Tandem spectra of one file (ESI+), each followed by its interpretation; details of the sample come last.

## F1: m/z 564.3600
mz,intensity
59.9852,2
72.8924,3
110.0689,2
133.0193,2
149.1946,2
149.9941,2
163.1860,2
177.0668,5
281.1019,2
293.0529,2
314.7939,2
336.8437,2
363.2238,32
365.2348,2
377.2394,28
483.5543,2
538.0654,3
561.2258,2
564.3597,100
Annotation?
Likely formula C28H51N3O7 ([M+Na]+, ion C28H51N3NaO7+). A better scan would help confirm this. (p = 0.81). RT 6.7 min.
Annotated peaks: 110.0689 = C3H9N3Na+; 363.2238 = C18H32N2NaO4+; 377.2394 = C19H34N2NaO4+; 564.3597 = C28H51N3NaO7+ precursor

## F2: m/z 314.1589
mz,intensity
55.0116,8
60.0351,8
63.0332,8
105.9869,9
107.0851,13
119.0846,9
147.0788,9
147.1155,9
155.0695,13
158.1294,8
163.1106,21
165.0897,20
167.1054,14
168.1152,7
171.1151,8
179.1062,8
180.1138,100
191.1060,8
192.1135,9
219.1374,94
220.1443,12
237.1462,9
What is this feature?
Candidate ion formulas, none certain: C15H24NO6+ (70% of fragment height). Under C15H24NO6+: fragment formulas: 219.1374 C14H19O2+, 191.1060 C12H15O2+, 179.1062 C11H15O2+, 171.1151 C13H15+, 167.1054 C10H15O2+, 165.0897 C10H13O2+, 163.1106 C11H15O+, 155.0695 C8H11O3+, 147.1155 C11H15+, 147.0788 C10H11O+, 119.0846 C9H11+, 107.0851 C8H11+. RT 6.8 min.

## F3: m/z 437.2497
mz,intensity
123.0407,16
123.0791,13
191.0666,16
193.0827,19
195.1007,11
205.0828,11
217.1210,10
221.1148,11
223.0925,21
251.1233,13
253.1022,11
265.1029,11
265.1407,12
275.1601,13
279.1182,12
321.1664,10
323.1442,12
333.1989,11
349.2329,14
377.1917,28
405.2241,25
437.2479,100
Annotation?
Candidate ion formulas, none certain: C22H38NaO7+ (77% of fragment height). Mass differences fit CH4O to 405.2241. RT 6.9 min.

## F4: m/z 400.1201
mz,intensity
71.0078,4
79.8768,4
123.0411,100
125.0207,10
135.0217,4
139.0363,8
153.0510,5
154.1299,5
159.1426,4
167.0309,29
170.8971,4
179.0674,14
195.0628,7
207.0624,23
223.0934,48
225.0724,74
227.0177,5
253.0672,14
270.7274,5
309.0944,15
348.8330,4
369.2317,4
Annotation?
Candidate ion formulas, none certain: C15H23NNaO10+ (77% of fragment height). Top candidate: [M+Na]+ of C15H23NO10. Under C15H23NNaO10+: assigned ions: 309.0944 C15H17O7+, 253.0672 C10H14NaO6+, 227.0177 C9H7O7+, 225.0724 C9H14NaO5+, 223.0934 C10H16NaO4+, 207.0624 C9H12NaO4+, 195.0628 C8H12NaO4+, 179.0674 C8H12NaO3+, 167.0309 C6H8NaO4+, 153.0510 C6H10NaO3+, 139.0363 C5H8NaO3+, 125.0207 C4H6NaO3+, 123.0411 C5H8NaO2+. RT 7.3 min.

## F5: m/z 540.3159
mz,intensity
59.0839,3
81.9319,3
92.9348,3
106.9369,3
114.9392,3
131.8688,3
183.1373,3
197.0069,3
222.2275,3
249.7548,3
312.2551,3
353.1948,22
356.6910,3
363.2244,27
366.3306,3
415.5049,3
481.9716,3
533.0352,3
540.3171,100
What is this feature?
Candidate ion formulas, none certain: C28H46NO9+ (36% of fragment height). RT 7.3 min.

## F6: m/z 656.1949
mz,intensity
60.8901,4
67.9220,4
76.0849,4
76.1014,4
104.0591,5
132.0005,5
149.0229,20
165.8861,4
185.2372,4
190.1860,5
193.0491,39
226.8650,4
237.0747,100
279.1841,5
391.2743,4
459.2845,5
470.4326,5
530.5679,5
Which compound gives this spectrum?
Likely formula C32H30O14 ([M+NH4]+, ion C32H34NO14+). This ion alone may not settle the call. (p = 0.78). RT 7.5 min.
Annotated peaks: 149.0229 = C8H5O3+; 193.0491 = C10H9O4+; 237.0747 = C12H13O5+

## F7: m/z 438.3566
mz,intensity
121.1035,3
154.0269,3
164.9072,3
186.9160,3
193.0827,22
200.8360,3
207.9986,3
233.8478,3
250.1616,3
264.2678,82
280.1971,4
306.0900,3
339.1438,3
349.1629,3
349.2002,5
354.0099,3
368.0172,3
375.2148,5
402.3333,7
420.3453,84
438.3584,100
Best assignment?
Candidate ion formulas, none certain: C26H48NO4+ (34% of fragment height). Top candidate: [M+H]+ of C26H47NO4. Under C26H48NO4+: peaks explained: 420.3453 C26H46NO3+, 264.2678 C18H34N+. Mass differences fit H2O to 420.3453. RT 8.1 min.

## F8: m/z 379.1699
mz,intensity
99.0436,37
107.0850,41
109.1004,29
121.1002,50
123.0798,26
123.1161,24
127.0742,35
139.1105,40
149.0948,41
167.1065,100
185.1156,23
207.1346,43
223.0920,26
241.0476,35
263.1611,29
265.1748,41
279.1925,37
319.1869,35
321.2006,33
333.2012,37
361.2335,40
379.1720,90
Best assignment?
By mass alone: 123.1161 C9H15+, 123.0798 C8H11O+, 121.1002 C9H13+, 109.1004 C8H13+, 107.0850 C8H11+, 99.0436 C5H7O2+. RT 8.1 min.

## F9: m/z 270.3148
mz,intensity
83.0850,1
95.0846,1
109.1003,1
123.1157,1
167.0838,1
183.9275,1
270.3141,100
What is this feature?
Tentative composition C18H40N+. RT 8.6 min.

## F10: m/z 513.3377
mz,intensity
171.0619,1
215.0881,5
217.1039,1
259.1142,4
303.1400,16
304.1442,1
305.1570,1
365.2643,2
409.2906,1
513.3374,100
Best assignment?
Likely formula C26H50O8 ([M+Na]+, ion C26H50NaO8+). (p = 0.76). RT 8.7 min.
Annotated peaks: 171.0619 = C6H12NaO4+; 215.0881 = C8H16NaO5+; 217.1039 = C8H18NaO5+; 259.1142 = C10H20NaO6+; 303.1400 = C12H24NaO7+; 365.2643 = C20H38NaO4+; 409.2906 = C22H42NaO5+; 513.3374 = C26H50NaO8+ precursor

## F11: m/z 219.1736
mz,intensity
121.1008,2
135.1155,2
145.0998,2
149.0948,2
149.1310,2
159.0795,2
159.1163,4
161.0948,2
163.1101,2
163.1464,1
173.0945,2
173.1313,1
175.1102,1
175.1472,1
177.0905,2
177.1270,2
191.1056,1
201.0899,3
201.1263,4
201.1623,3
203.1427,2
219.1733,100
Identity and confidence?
Ion formula C15H23O+; adduct and structure open. (p = 1.00). RT 9.8 min.
Annotated peaks: 121.1008 = C9H13+ (loss of C6H10O); 135.1155 = C10H15+ (loss of C5H8O); 145.0998 = C11H13+ (loss of C4H10O); 149.0948 = C10H13O+ (loss of C5H10); 149.1310 = C11H17+ (loss of C4H6O); 159.1163 = C12H15+ (loss of C3H8O); 161.0948 = C11H13O+ (loss of C4H10); 163.1101 = C11H15O+ (loss of C4H8); 163.1464 = C12H19+ (loss of C3H4O); 173.1313 = C13H17+ (loss of C2H6O); 175.1102 = C12H15O+ (loss of C3H8); 175.1472 = C13H19+ (loss of C2H4O); 177.1270 = C12H17O+ (loss of C3H6); 201.1623 = C15H21+ (loss of H2O); 203.1427 = C14H19O+ (loss of CH4); 219.1733 = C15H23O+ precursor

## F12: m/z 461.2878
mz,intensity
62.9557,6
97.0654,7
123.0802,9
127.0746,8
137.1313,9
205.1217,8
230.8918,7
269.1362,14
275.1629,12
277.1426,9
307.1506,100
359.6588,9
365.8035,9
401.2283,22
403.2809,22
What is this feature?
By mass alone: 137.1313 C10H17+, 127.0746 C7H11O2+, 123.0802 C8H11O+. RT 9.8 min.

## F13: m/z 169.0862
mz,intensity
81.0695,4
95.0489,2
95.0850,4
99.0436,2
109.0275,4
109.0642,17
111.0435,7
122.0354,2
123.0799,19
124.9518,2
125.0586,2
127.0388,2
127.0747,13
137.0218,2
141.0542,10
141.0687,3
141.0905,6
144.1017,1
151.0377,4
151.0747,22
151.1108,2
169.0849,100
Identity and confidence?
Likely formula C9H12O3 ([M+H]+, ion C9H13O3+). (p = 0.83). RT 15.0 min.
Chance of each structure for C9H12O3 [M+H]+: 3-methyl-2-(3-oxobutyl)-2H-furan-5-one, CC(=O)CCC1OC(=O)C=C1C (0.11); 3,5-dimethyl-5-(2-oxopropyl)furan-2-one, CC(=O)CC1(C)C=C(C)C(=O)O1 (0.04); 8-oxaspiro[4.5]decane-7,9-dione, O=C1CC2(CCCC2)CC(=O)O1 (0.03); not listed (0.82)
Annotated peaks: 81.0695 = C6H9+ (loss of C3H4O3); 95.0489 = C6H7O+ (loss of C3H6O2); 95.0850 = C7H11+ (loss of C2H2O3); 99.0436 = C5H7O2+ (loss of C4H6O); 109.0275 = C6H5O2+ (loss of C3H8O); 109.0642 = C7H9O+ (loss of C2H4O2); 111.0435 = C6H7O2+ (loss of C3H6O); 123.0799 = C8H11O+ (loss of CH2O2); 125.0586 = C7H9O2+ (loss of C2H4O); 127.0388 = C6H7O3+ (loss of C3H6); 127.0747 = C7H11O2+ (loss of C2H2O); 141.0542 = C7H9O3+ (loss of C2H4); 141.0905 = C8H13O2+ (loss of CO); 151.0747 = C9H11O2+ (loss of H2O); 169.0849 = C9H13O3+ precursor

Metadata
Source given for the study: environmental samples
Instrument: LTQ Orbitrap Elite
Run details: material: sea spray aerosol on filter
Dataset: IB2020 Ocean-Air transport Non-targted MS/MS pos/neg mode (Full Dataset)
